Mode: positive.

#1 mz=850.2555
[149.0215, 5%]; [167.0354, 8%]; [223.0471, 26%] C10H9NO5+•; [224.0468, 5%]; [225.0253, 8%]; [239.0800, 6%]; [281.0370, 7%]; [284.9980, 17%]; [297.0703, 8%]; [299.0510, 35%]; [300.0500, 10%] C15H10NO6+; [301.0478, 7%]; [341.0104, 7%]; [355.0611, 100%]; [356.0622, 35%]; [357.0591, 18%]; [359.0201, 39%]; [360.0206, 12%]; [361.0187, 5%] C16H9O10+; [371.0920, 45%] C23H15O5+; [372.0924, 13%]; [373.0889, 8%]; [415.0309, 5%] C19H11O11+; [429.0829, 26%] C21H17O10+; [430.0850, 11%]; [431.0797, 8%]; [445.1141, 13%] C22H21O10+; [447.1105, 4%]
Interpretation: Ion formula probably C42H44NO18+. Another ion of the same compound would help confirm this. tR 7.5 min.

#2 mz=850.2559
[149.0213, 6%]; [167.0338, 9%] C8H7O4+; [223.0466, 20%] C10H9NO5+•; [224.0477, 5%]; [225.0267, 7%]; [239.0805, 6%]; [281.0382, 8%]; [284.9978, 18%]; [297.0707, 9%]; [299.0501, 36%]; [300.0522, 9%]; [301.0482, 5%]; [341.0082, 8%]; [355.0615, 100%]; [356.0615, 33%] C14H14NO10+; [357.0598, 18%] C18H13O8+; [358.0624, 5%]; [359.0197, 37%]; [360.0201, 10%]; [361.0190, 8%] C16H9O10+; [371.0930, 40%]; [372.0945, 15%]; [373.0862, 7%]; [415.0327, 4%]; [429.0825, 27%] C21H17O10+; [430.0845, 12%]; [431.0810, 7%] C17H19O13+; [445.1151, 11%] C25H19NO7+•; [446.1189, 4%]
Interpretation: Ion formula probably C42H44NO18+. Another ion of the same compound would help confirm this. tR 7.6 min.

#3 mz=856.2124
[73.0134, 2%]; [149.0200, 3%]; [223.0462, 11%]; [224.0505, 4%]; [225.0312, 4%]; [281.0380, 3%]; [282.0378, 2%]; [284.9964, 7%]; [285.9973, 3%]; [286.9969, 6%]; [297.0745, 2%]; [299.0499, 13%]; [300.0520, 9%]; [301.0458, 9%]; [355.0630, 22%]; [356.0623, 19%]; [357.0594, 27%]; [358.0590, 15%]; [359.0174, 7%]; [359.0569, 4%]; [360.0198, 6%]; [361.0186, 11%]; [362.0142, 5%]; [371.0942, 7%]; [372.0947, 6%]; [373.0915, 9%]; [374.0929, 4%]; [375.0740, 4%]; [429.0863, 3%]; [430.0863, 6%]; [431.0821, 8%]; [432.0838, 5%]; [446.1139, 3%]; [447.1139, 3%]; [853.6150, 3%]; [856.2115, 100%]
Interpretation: Ion formula probably C42H40NaO18+. The selected precursor is its M+1 isotope peak. tR 7.6 min.

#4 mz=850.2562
[73.0141, 5%]; [149.0218, 5%]; [167.0344, 6%] C8H7O4+; [223.0472, 19%] C10H9NO5+•; [224.0478, 5%]; [225.0258, 8%]; [239.0787, 4%]; [266.9869, 4%]; [281.0391, 7%]; [284.9978, 18%]; [297.0713, 8%]; [299.0508, 35%]; [300.0511, 9%] C15H10NO6+; [301.0479, 5%]; [341.0092, 8%]; [355.0613, 100%]; [356.0618, 39%]; [357.0599, 21%] C18H13O8+; [359.0206, 33%]; [360.0210, 11%]; [361.0182, 8%] C16H9O10+; [371.0937, 38%]; [372.0934, 14%]; [373.0858, 9%]; [415.0298, 5%] C19H11O11+; [429.0829, 26%] C21H17O10+; [430.0840, 11%]; [431.0825, 6%] C17H19O13+; [445.1139, 11%] C22H21O10+; [446.1154, 6%]
Interpretation: Ion formula probably C42H44NO18+. Another ion of the same compound would help confirm this. tR 7.6 min.

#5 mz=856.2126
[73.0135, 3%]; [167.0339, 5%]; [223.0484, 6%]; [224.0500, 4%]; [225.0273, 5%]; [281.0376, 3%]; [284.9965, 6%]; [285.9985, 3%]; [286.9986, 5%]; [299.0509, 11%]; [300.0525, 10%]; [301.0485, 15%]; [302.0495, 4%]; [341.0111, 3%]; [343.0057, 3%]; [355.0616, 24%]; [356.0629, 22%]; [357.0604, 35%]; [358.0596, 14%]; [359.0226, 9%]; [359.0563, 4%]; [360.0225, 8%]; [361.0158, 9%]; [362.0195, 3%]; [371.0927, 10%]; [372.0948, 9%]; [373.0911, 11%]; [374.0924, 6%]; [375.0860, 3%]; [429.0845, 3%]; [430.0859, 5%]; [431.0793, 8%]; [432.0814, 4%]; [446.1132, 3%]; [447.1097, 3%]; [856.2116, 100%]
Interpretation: Ion formula probably C42H40NaO18+. The selected precursor is its M+1 isotope peak. tR 7.6 min.

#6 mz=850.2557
[149.0214, 4%]; [167.0342, 6%] C8H7O4+; [223.0470, 23%] C10H9NO5+•; [225.0270, 8%]; [239.0790, 4%]; [281.0397, 8%]; [284.9972, 19%] C6H7NO12+•; [285.9989, 4%]; [297.0713, 8%]; [299.0503, 38%]; [300.0509, 10%]; [301.0475, 5%]; [341.0085, 9%]; [355.0616, 100%]; [356.0620, 34%]; [357.0600, 18%] C18H13O8+; [359.0205, 35%]; [360.0206, 11%] C12H10NO12+; [361.0170, 6%]; [371.0931, 36%]; [372.0935, 12%]; [373.0857, 9%]; [415.0314, 5%]; [429.0837, 23%] C24H15NO7+•; [430.0838, 10%]; [431.0824, 7%] C17H19O13+; [445.1152, 10%]; [446.1147, 5%] C14H24NO15+
Interpretation: Ion formula probably C42H44NO18+. Another ion of the same compound would help confirm this. tR 7.6 min.

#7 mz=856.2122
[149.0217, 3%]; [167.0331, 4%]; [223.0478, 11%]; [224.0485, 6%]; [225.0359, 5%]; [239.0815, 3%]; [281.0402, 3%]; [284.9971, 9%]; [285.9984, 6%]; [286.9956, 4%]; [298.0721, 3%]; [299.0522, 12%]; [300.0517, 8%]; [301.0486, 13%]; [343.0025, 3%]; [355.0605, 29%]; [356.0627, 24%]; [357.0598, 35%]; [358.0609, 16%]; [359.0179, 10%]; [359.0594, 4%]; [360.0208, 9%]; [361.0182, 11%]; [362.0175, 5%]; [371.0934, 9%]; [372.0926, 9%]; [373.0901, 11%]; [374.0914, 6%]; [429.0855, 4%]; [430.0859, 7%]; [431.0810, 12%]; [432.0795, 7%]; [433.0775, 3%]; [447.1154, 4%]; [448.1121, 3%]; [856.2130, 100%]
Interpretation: Ion formula probably C42H40NaO18+. The selected precursor is its M+1 isotope peak. tR 7.6 min.

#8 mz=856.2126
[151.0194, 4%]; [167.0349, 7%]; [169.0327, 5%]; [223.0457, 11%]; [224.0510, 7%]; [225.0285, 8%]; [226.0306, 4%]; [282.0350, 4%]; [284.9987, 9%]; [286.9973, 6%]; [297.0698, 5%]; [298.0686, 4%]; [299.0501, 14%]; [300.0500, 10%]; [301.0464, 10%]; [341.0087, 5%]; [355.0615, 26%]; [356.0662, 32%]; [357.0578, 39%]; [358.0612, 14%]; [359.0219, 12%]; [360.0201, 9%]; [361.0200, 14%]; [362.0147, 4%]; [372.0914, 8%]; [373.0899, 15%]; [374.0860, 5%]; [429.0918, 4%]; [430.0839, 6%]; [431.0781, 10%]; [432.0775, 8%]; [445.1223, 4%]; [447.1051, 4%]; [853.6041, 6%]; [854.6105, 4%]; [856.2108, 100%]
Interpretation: Ion formula probably C42H40NaO18+. The selected precursor is its M+1 isotope peak. tR 7.7 min.

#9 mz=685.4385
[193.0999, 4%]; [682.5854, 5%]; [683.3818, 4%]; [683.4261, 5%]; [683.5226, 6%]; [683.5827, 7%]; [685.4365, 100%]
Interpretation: Ion formula probably C42H63NaO4P+. Another ion of the same compound would help confirm this. tR 7.8 min.

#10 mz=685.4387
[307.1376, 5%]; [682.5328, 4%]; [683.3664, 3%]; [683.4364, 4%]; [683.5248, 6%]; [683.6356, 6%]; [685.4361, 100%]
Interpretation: Ion formula probably C42H63NaO4P+. Another ion of the same compound would help confirm this. tR 7.8 min.

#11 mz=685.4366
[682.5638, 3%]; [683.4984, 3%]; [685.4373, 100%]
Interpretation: Ion formula C42H63NaO4P+; adduct and structure open. Another ion of the same compound would help confirm this. tR 7.8 min.

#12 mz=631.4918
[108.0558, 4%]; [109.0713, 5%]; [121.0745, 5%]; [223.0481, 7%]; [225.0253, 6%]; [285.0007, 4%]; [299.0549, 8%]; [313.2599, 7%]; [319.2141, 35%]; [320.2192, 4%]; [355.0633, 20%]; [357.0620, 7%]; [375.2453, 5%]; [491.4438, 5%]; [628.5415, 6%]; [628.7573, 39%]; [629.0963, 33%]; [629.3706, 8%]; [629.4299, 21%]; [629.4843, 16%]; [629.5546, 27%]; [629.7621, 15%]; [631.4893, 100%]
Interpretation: Ion formula probably C37H68NaO6+. This spectrum alone may not be enough to confirm it. Some main peaks are unassigned, so the spectrum may be mixed. tR 7.9 min.

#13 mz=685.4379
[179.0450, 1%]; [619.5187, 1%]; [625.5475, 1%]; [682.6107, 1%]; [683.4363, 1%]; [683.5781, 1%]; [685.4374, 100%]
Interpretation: Ion formula C42H63NaO4P+; adduct and structure open. Another ion of the same compound would help confirm this. tR 8.3 min.

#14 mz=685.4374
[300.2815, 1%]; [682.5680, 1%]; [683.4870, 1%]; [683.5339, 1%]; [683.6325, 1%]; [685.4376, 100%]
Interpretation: Ion formula C42H63NaO4P+; adduct and structure open. Another ion of the same compound would help confirm this. tR 8.3 min.

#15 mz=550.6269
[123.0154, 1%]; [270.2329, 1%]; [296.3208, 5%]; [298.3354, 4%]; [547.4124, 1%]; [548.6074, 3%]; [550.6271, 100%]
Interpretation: Reads as inorganic or metal-containing ion. This scan alone may not settle the call. tR 8.3 min.

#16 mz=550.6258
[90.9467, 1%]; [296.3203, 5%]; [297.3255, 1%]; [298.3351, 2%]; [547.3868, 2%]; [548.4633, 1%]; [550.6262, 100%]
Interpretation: Reads as inorganic or metal-containing ion. This scan alone may not settle the call. tR 8.8 min.

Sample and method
Instrument: impact HD
Run type: pooled QC
Dataset: Human Skin Microbiome Isolates
